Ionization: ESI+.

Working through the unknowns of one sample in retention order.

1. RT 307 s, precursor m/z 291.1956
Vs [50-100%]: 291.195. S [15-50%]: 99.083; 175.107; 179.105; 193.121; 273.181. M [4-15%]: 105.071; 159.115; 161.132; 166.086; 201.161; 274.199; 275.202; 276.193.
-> Best ion formula, uncertain: C18H27O3+.

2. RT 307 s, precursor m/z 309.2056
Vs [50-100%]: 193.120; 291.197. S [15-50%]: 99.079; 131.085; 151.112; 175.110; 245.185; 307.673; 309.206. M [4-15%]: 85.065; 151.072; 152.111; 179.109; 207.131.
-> Best ion formula, uncertain: C18H29O4+.

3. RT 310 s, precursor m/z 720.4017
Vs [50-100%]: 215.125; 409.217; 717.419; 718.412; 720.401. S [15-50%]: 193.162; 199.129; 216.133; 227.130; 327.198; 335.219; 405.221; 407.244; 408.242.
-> Unassigned.

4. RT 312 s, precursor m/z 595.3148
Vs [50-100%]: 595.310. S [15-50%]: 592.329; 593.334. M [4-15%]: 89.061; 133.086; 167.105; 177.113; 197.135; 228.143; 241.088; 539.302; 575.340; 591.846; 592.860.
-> Fragments with one fitting formula: 133.086 C6H13O3+.

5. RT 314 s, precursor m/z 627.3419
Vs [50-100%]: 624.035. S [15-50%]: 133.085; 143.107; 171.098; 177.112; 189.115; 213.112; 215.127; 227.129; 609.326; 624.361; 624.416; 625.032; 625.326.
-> Fragments with one fitting formula: 143.107 C8H15O2+.

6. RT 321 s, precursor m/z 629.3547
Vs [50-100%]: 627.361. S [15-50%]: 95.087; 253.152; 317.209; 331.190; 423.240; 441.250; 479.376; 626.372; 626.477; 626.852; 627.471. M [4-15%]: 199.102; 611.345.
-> Losses from the precursor: H2O to 611.345.

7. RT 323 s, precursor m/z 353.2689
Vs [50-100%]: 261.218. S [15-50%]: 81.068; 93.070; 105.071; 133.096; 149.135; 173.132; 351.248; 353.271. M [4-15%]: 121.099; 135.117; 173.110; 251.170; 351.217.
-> Best ion formula, uncertain: C21H37O4+. Much of the strong signal is not assigned to this ion.

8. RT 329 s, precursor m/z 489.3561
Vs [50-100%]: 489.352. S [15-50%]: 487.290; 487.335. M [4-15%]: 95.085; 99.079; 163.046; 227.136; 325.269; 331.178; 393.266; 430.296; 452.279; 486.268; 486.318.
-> No confident match or formula.
